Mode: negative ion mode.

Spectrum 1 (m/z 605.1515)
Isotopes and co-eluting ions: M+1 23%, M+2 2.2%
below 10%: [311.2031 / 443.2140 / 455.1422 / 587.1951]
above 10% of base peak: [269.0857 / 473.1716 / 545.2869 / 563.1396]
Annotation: Mass differences fit C2H2O to 563.1396. Ion formula C28H29O15-; adduct and structure open. This scan alone may not settle the call. Retention 5996 s. Energy setting: 35.

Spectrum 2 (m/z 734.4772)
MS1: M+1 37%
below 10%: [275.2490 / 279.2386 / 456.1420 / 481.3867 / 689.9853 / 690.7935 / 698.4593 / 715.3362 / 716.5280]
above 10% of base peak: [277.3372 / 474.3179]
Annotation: Ion formula probably C41H69NO8P-. This scan alone may not settle the call. Much of the strong signal is not assigned to this ion. Retention 6008 s. Energy setting: 35.

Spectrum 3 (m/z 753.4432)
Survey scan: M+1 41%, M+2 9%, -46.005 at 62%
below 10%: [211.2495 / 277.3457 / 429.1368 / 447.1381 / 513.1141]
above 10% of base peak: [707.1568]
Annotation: Ion formula probably C40H65O13-. This scan alone may not settle the call. Much of the strong signal is not assigned to this ion. Retention 6046 s. Energy setting: 35.

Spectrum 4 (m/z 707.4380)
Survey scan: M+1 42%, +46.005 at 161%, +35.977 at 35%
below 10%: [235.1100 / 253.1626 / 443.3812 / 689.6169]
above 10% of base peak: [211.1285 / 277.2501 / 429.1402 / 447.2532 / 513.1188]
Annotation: Ion formula probably C39H63O11-. This ion alone may not settle the call. Much of the strong signal is not assigned to this ion. Retention 6047 s. Energy setting: 35.

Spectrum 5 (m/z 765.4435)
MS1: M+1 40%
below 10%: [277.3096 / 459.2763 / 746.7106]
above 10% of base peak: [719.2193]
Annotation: Ion formula probably C41H65O13-. This scan alone may not settle the call. Much of the strong signal is not assigned to this ion. Retention 6054 s. Energy setting: 35.

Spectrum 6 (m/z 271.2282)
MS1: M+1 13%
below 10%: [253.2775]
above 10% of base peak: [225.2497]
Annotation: Ion formula probably C16H31O3-. Much of the strong signal is not assigned to this ion. Retention 6066 s. Energy setting: 35.

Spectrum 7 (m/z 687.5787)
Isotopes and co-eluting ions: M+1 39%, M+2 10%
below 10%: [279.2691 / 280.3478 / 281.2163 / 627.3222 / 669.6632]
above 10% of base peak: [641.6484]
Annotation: Ion formula probably C40H79O8-. This scan alone may not settle the call. Much of the strong signal is not assigned to this ion. Retention 6173 s. Energy setting: 35.

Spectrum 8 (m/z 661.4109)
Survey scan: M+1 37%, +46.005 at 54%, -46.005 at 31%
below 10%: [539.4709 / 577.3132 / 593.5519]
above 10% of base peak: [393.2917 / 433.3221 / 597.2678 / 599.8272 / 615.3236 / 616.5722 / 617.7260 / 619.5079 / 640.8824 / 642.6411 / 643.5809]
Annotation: Ion formula probably C41H57O7-. This scan alone may not settle the call. Much of the strong signal is not assigned to this ion. Retention 6217 s. Energy setting: 35.

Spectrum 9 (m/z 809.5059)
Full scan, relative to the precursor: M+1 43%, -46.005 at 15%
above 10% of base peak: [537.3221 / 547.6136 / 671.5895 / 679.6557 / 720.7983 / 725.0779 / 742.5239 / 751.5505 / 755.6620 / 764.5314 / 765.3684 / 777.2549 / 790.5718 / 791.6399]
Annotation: Ion formula probably C44H73O13-. This scan alone may not settle the call. Much of the strong signal is not assigned to this ion. Retention 6218 s. Energy setting: 35.

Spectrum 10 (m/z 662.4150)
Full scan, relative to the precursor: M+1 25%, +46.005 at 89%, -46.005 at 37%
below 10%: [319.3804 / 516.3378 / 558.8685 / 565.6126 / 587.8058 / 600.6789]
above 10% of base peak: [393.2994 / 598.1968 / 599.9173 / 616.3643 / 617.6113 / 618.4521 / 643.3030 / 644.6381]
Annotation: Ion formula probably C41H57O7-. The selected precursor is its M+1 isotope peak. Retention 6221 s. Energy setting: 35.

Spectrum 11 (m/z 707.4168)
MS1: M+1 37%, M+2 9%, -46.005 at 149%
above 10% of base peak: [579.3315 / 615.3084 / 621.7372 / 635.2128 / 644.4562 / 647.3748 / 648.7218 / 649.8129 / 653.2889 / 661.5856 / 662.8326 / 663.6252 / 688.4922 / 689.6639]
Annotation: Ion formula probably C42H59O9-. This ion alone may not settle the call. Much of the strong signal is not assigned to this ion. Retention 6224 s. Energy setting: 35.

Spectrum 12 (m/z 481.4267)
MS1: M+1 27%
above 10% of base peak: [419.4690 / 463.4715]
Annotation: Ion formula probably C30H57O4-. This scan alone may not settle the call. Much of the strong signal is not assigned to this ion. Retention 6292 s. Energy setting: 35.

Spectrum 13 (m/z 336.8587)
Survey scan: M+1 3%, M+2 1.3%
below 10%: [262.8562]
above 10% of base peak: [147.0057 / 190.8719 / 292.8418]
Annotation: Reads as inorganic or metal-containing ion. (p = 0.65). Retention 6311 s. Energy setting: 35.

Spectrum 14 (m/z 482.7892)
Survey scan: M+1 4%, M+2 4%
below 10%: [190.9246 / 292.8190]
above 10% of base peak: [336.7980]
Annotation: Reads as inorganic or metal-containing ion. (p = 0.65). Retention 6311 s. Energy setting: 35.

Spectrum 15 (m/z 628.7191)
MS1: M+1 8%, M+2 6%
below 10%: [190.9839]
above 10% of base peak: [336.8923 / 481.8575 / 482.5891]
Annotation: Reads as inorganic or metal-containing ion. (p = 0.65). Retention 6312 s. Energy setting: 35.

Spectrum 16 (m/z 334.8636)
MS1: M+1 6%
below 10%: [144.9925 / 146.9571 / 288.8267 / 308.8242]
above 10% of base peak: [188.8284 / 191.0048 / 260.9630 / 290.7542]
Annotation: Reads as inorganic or metal-containing ion. (p = 0.65). Retention 6312 s. Energy setting: 35.

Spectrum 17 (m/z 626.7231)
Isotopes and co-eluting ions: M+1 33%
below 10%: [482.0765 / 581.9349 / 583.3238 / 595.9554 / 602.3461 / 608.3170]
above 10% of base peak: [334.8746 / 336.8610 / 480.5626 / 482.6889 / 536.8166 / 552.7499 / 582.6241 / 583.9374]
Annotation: Reads as inorganic or metal-containing ion. (p = 0.65). Retention 6315 s. Energy setting: 35.

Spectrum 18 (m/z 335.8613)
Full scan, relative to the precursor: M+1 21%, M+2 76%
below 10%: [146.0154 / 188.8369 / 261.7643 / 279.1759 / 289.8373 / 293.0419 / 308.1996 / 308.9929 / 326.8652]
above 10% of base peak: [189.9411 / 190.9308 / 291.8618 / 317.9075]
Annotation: Reads as inorganic or metal-containing ion. (p = 0.65). Retention 6318 s. Energy setting: 35.

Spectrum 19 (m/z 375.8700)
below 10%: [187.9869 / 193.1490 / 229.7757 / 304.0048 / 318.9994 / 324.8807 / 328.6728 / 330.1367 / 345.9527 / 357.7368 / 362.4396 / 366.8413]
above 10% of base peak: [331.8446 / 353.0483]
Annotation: Reads as inorganic or metal-containing ion. (p = 0.65). Retention 6318 s. Energy setting: 35.

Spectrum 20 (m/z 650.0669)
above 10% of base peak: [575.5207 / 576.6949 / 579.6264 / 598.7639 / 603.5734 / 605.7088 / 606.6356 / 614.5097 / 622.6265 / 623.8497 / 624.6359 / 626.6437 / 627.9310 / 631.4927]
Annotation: Reads as inorganic or metal-containing ion. (p = 0.65) The spectrum may be mixed. Retention 6321 s. Energy setting: 35.

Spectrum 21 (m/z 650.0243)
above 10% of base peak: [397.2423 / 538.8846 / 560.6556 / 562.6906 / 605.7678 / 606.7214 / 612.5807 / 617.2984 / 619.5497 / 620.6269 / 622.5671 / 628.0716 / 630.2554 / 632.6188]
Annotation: Reads as inorganic or metal-containing ion. (p = 0.65) The spectrum may be mixed. Retention 6325 s. Energy setting: 35.

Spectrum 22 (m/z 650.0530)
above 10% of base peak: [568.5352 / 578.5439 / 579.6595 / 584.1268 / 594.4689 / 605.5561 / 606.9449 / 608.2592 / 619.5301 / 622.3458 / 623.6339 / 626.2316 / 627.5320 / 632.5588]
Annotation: Reads as inorganic or metal-containing ion. (p = 0.65). Retention 6330 s. Energy setting: 35.

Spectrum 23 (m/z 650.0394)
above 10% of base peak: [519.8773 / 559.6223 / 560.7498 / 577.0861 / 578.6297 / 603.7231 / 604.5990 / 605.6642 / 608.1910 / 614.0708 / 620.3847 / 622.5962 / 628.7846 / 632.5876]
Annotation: Reads as inorganic or metal-containing ion. (p = 0.65) The spectrum may be mixed. Retention 6336 s. Energy setting: 35.

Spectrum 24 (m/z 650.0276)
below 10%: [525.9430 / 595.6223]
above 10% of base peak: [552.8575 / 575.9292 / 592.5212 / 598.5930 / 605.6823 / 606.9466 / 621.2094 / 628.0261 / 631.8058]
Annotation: Reads as inorganic or metal-containing ion. (p = 0.65) The spectrum may be mixed. Retention 6360 s. Energy setting: 35.

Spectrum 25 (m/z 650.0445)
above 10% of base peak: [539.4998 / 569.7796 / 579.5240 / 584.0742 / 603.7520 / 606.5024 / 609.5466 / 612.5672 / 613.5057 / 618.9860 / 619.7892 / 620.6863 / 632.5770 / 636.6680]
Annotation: Reads as inorganic or metal-containing ion. (p = 0.65). Retention 6372 s. Energy setting: 35.

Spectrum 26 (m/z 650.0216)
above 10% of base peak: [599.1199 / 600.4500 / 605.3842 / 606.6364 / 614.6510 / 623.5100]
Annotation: Reads as inorganic or metal-containing ion. (p = 0.65) The spectrum may be mixed. Retention 6382 s. Energy setting: 35.

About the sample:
Listed for the study as a whole: Petroselinum crispum, blank sample
Instrument: LTQ-FT (Thermo Fisher Scientific)
Run details: cultivar: Paramount; organism: Petroselinum crispum; treatment: greenhouse grown, 34S labeled
Project: LC-MS analysis of parsley
